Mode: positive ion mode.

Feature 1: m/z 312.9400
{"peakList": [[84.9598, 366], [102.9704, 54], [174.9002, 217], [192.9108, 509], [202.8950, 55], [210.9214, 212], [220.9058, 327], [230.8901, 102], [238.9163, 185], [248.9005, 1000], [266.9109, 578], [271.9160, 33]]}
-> Reads as inorganic or metal-containing ion. (p = 0.80). tR 501 s.

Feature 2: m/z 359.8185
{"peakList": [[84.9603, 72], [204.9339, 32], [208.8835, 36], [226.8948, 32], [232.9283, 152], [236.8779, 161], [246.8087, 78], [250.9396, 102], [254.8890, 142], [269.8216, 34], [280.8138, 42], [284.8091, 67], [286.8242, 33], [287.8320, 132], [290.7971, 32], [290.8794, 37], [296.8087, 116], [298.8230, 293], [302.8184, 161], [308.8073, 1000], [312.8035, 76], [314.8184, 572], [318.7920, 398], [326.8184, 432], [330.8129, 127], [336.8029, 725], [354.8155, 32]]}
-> Reads as inorganic or metal-containing ion. (p = 0.80). tR 502 s.

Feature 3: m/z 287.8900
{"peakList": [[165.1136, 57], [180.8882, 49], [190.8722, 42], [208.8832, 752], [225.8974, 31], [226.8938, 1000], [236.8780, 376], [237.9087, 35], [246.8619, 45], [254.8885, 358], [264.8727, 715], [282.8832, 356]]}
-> Reads as inorganic or metal-containing ion. (p = 0.80). tR 502 s.

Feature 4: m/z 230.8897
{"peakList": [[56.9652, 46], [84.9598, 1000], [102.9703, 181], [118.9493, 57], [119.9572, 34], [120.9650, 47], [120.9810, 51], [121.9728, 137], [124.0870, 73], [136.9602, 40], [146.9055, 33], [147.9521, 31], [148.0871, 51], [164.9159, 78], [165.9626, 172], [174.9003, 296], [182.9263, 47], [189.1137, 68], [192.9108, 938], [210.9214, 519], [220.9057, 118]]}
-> Reads as inorganic or metal-containing ion. (p = 0.80). tR 502 s.

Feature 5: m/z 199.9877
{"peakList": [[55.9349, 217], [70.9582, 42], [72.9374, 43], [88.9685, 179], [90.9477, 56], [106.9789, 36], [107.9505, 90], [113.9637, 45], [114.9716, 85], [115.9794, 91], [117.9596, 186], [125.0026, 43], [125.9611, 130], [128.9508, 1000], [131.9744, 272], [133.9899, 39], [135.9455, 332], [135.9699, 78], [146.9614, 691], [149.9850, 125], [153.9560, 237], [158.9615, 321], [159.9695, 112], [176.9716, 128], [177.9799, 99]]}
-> Reads as inorganic or metal-containing ion. (p = 0.80). tR 502 s.

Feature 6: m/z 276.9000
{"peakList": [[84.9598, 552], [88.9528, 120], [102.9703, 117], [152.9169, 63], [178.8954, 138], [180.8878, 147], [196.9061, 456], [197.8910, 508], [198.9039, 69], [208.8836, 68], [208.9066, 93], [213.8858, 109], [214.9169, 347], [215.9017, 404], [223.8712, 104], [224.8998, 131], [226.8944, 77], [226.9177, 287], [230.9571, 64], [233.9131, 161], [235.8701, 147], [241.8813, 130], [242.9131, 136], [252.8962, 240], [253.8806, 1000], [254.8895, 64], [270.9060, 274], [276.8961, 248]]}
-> Reads as inorganic or metal-containing ion. (p = 0.80). tR 503 s.

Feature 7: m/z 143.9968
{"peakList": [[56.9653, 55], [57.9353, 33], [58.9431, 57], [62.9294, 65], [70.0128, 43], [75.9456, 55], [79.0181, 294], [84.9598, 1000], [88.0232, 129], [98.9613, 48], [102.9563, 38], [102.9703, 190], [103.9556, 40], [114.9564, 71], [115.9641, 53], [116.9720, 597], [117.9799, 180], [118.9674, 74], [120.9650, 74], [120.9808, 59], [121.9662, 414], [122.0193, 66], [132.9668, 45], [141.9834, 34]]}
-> Reads as inorganic or metal-containing ion. (p = 0.80). tR 503 s.

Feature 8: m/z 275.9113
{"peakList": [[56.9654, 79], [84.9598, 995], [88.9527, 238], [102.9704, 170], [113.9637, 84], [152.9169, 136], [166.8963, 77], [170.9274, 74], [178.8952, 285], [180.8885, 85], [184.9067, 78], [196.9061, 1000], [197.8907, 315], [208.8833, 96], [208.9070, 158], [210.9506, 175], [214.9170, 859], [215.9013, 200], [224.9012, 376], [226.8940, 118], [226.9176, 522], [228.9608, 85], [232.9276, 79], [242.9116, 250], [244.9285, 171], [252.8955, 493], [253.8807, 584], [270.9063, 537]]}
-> Reads as inorganic or metal-containing ion. (p = 0.80). tR 503 s.

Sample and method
Source given for the study: environmental samples
Mass spectrometer: Q Exactive
Preparation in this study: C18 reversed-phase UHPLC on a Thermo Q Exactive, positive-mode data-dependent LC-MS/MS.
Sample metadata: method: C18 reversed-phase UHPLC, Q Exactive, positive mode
Title: EMP 500 Metabolomics
MassIVE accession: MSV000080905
